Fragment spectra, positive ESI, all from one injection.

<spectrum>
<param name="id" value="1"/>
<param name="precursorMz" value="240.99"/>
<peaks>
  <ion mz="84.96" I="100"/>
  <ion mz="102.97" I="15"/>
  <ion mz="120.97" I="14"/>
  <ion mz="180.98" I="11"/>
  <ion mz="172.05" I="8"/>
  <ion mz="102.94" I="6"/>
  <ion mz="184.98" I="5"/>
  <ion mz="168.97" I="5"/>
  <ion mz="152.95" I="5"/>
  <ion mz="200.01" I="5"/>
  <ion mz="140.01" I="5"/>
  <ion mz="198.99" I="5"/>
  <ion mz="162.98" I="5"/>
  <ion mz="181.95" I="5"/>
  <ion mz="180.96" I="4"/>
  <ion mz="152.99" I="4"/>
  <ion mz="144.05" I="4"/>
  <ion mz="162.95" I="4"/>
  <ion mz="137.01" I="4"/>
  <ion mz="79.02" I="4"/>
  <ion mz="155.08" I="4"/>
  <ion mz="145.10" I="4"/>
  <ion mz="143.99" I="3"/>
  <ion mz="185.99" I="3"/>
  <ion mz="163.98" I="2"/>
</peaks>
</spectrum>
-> Reads as inorganic or metal-containing ion. Observed at 3.6 min.

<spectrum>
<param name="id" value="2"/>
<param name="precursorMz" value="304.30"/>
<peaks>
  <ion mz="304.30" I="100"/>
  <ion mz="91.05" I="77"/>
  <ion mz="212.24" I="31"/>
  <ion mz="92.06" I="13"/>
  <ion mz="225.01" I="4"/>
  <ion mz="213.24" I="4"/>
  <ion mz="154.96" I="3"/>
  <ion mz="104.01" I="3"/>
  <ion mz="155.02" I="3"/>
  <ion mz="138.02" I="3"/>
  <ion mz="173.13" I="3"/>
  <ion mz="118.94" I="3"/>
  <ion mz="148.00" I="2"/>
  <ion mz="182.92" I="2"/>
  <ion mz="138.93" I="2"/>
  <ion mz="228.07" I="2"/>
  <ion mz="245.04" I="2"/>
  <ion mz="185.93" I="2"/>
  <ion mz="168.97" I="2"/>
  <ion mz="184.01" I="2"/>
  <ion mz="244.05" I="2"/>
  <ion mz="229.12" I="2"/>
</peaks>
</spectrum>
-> Tentative composition C21H38N+. A better scan would help confirm this. Observed at 3.7 min.

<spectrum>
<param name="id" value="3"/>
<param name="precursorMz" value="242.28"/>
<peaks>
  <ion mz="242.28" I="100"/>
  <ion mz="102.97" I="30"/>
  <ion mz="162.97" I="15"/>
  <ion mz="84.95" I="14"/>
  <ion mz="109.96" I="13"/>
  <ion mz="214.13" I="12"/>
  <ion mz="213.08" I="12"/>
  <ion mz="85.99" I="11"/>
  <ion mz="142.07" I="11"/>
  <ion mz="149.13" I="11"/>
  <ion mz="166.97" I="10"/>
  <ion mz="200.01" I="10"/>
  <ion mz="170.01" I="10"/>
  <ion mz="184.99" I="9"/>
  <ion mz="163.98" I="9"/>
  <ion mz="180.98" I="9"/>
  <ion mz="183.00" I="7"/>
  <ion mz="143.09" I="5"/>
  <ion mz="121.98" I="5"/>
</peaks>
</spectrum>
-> Tentative composition C16H36N+. A better scan would help confirm this. Observed at 3.8 min.

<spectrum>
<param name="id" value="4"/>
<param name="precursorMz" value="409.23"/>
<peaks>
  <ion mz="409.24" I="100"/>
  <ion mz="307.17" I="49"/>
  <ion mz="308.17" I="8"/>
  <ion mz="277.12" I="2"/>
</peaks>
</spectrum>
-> Likely formula C24H34O4 ([M+Na]+, ion C24H34NaO4+). A better scan would help confirm this. Observed at 4.3 min.

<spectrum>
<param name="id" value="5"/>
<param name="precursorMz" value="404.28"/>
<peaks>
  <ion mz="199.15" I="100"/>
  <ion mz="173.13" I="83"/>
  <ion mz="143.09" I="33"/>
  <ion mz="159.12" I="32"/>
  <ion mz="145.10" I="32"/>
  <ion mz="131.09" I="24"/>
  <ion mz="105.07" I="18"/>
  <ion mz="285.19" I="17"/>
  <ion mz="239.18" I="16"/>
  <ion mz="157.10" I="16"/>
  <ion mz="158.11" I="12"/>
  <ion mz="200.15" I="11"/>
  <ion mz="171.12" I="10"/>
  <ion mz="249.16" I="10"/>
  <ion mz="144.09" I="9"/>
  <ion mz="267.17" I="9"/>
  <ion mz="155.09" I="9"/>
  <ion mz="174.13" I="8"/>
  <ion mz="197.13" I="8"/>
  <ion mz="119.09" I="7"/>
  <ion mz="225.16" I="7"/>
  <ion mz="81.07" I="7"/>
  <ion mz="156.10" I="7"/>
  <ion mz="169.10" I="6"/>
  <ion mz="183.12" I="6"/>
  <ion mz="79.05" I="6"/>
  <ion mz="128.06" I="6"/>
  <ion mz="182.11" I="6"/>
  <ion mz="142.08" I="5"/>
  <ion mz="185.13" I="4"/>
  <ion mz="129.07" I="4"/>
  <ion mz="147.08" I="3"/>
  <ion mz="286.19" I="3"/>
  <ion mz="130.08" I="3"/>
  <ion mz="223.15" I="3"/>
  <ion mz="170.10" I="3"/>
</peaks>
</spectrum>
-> Likely formula C24H34O4 ([M+NH4]+, ion C24H38NO4+). Observed at 4.3 min.
Candidates, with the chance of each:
- Dehydro Lovastatin, CCC(C)C(=O)OC1CC(C)C=C2C=CC(C)C(CCC3CC=CC(=O)O3)C21 as [M+NH4]+ (46%)
- CCC(C)C(=O)OC1CC(C)C=C2C=CC(C)C(CCC3CC(O)CC(=O)N3)C21 as [M+H]+ (6%)
- none of these (48%)

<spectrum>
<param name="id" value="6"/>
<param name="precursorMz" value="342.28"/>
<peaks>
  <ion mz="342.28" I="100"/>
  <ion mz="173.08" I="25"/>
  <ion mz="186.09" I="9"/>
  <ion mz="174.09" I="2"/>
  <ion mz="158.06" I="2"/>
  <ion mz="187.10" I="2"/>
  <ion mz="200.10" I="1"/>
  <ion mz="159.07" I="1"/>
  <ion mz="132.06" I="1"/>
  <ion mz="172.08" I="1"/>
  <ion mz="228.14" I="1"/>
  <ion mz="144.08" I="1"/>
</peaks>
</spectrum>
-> [M+H]+ of C23H35NO; a weak lead is Dihydroevocarpine, CCCCCCCCCCCCCc1cc(=O)c2ccccc2n1C or something close to it. Observed at 4.6 min.
Candidates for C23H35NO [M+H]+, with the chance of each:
- Dihydroevocarpine, CCCCCCCCCCCCCc1cc(=O)c2ccccc2n1C (62%)
- none of these (38%)

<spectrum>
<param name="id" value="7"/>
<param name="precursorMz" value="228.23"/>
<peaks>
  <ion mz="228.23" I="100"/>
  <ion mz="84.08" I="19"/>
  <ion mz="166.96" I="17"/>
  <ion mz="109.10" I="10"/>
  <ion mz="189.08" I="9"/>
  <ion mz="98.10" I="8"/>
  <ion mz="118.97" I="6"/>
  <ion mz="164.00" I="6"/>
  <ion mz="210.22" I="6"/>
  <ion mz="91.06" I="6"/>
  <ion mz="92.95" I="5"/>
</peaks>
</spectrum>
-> Tentative composition C14H30NO+. A better scan would help confirm this. Observed at 4.7 min.

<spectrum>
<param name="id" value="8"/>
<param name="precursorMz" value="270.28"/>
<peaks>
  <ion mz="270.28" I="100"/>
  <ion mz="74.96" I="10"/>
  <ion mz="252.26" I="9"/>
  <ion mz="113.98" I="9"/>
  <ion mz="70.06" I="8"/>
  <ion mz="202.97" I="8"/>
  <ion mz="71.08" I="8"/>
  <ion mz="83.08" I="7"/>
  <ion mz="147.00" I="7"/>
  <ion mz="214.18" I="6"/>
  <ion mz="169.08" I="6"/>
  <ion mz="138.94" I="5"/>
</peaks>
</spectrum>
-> Tentative composition C17H36NO+. A better scan would help confirm this. Observed at 5.2 min.

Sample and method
Instrument: Maxis II HD Bruker q-TOF
Run type: standard
Dataset: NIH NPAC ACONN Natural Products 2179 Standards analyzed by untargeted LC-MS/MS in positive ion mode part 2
